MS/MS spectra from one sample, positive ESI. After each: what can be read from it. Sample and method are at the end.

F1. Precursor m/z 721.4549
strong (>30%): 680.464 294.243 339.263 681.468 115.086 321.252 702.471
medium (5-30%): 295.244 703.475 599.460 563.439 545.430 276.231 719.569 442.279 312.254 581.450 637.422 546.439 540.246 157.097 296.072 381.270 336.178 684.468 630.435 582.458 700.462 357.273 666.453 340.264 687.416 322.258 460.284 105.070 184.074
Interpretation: Low-mass fragments fit 157.097 C7H13N2O2+, 115.086 C5H11N2O+, 105.070 C8H9+. Elutes at 224 s.

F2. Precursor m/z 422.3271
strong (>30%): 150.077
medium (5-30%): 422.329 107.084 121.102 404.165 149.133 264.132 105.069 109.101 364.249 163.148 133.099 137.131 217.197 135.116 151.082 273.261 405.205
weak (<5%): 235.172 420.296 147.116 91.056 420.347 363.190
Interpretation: Formula candidates: C25H44NO4+ 0.71. Under C25H44NO4+: main product ions: 364.249 C21H34NO4+, 163.148 C12H19+, 150.077 C5H12NO4+, 149.133 C11H17+, 121.102 C9H13+, 109.101 C8H13+, 105.069 C8H9+. Elutes at 268 s.

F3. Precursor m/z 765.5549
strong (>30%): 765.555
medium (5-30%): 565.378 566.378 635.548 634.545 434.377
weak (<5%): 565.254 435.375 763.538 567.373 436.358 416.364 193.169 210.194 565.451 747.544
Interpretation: Tentatively the lipid SM 38:6;O3 (C43H77N2O7P, [M+H]+). A better scan would help confirm this. Elutes at 281 s.
Peak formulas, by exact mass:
  193.169 C12H21N2+
  436.358 C30H46NO+
  565.378 C31H54N2O5P+
  565.451 C33H62N2O3P+
  747.544 C43H76N2O6P+
  765.555 precursor

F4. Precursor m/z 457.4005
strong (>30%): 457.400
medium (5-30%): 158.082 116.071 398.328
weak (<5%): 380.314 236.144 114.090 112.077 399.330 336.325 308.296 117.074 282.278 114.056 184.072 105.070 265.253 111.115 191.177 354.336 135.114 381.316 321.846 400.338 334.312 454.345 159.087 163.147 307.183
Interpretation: The ion is C26H53N2O4+. A better scan would help confirm this. Elutes at 292 s.

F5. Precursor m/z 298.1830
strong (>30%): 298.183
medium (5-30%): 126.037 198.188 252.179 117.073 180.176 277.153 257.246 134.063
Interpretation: Likely formula C16H27NO2S ([M+H]+, ion C16H28NO2S+). Elutes at 307 s.
Chance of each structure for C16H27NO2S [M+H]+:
  0.41 2-(4-Methyl-5-thiazolyl)ethyl decanoate, CCCCCCCCCC(=O)OCCc1scnc1C
  0.04 CCCCCCCCCNC(Cc1cccs1)C(=O)O (in silico)
  0.03 CCCCCCCC(C)NC(Cc1cccs1)C(=O)O (in silico)
  0.52 other
Peak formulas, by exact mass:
  117.073 C6H13S+
  126.037 C6H8NS+
  134.063 C5H12NOS+
  252.179 C15H26NS+
  298.183 precursor

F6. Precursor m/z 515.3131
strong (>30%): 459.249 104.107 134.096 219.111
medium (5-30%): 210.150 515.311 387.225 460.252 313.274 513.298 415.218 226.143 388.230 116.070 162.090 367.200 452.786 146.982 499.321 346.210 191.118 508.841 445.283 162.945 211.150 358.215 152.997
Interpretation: Losses from the precursor: C4H8 to 459.249. Low-mass fragments fit 134.096 C9H12N+, 116.070 C5H10NO2+, 104.107 C5H14NO+. Elutes at 309 s.

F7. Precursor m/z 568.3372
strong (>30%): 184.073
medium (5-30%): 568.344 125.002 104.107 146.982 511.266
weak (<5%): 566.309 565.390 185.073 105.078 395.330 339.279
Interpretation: Likely the lipid LPC 22:6 (C30H50NO7P, [M+H]+). Elutes at 312 s.
Peak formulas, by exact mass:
  104.107 C5H14NO+
  184.073 C5H15NO4P+
  568.344 precursor

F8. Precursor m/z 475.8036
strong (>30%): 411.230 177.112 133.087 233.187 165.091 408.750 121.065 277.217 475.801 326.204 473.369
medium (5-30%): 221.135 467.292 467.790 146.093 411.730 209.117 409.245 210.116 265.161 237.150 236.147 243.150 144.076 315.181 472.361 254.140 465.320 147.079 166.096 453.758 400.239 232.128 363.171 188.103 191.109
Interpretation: Low-mass fragments fit 133.087 C6H13O3+, 121.065 C8H9O+. Elutes at 312 s.

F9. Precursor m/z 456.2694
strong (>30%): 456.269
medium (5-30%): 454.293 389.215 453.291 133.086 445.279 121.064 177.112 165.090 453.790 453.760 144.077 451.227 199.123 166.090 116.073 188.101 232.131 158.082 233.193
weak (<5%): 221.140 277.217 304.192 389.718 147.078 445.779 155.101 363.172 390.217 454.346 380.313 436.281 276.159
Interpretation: Low-mass fragments fit 144.077 C5H10N3O2+, 133.086 C6H13O3+. Elutes at 314 s.

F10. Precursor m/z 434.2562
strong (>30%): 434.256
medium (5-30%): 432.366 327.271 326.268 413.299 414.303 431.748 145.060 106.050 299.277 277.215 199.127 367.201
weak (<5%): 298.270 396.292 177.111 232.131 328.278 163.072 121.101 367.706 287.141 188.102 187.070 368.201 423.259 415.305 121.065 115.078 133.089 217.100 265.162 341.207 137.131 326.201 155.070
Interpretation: Low-mass fragments fit 145.060 C5H9N2O3+, 121.101 C9H13+, 121.065 C8H9O+, 106.050 C3H8NO3+. Elutes at 317 s.

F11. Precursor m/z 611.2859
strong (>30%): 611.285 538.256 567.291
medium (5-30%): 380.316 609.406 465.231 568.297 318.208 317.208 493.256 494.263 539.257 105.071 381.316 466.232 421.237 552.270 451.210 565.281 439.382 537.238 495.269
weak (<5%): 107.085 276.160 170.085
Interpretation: Best ion formula, uncertain: C35H39N4O6+. Elutes at 334 s.

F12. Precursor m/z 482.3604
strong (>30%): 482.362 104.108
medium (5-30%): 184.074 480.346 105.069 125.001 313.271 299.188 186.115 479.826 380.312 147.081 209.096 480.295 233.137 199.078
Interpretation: Low-mass fragments fit 105.069 C8H9+, 104.108 C5H14NO+. Elutes at 342 s.

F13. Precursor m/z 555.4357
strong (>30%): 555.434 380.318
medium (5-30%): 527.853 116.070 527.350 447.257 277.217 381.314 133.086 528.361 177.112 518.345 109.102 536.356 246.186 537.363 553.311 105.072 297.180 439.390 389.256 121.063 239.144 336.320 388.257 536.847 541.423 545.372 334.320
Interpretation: Low-mass fragments fit 133.086 C6H13O3+, 116.070 C5H10NO2+. Elutes at 344 s.

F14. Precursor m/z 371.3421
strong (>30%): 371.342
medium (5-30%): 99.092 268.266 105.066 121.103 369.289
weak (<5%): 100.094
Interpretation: Best ion formula, uncertain: C25H43N2+. Elutes at 350 s.

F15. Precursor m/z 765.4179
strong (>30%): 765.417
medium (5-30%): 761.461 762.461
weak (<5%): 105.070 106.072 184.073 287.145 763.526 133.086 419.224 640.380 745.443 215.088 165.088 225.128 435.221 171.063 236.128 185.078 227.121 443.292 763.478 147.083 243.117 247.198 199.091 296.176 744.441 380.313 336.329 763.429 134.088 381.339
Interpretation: Low-mass fragments fit 133.086 C6H13O3+, 105.070 C8H9+. Elutes at 353 s.

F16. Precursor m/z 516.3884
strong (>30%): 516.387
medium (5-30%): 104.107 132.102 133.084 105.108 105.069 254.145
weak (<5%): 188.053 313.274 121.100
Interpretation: Tentatively LDGCC 18:1, CCCCCCCCC=CCCCCCCCC(=O)OCC(O)COC(OCC[N+](C)(C)C)C(=O)[O-] or a related isomer (C28H53NO7, [M+H]+). A better scan would help confirm this. Elutes at 358 s.
Chance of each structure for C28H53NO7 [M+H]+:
  0.31 LDGCC 18:1, CCCCCCCCC=CCCCCCCCC(=O)OCC(O)COC(OCC[N+](C)(C)C)C(=O)[O-]
  0.69 other
Peak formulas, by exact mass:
  104.107 C5H14NO+
  105.069 C8H9+
  121.100 C9H13+
  132.102 C6H14NO2+
  313.274 C19H37O3+
  516.387 precursor

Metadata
Source: Cyanobacteria
Mass spectrometer: maXis
Study: Cyanobacteria Plate 32 33 34
Keywords: cyanobacterial extracts
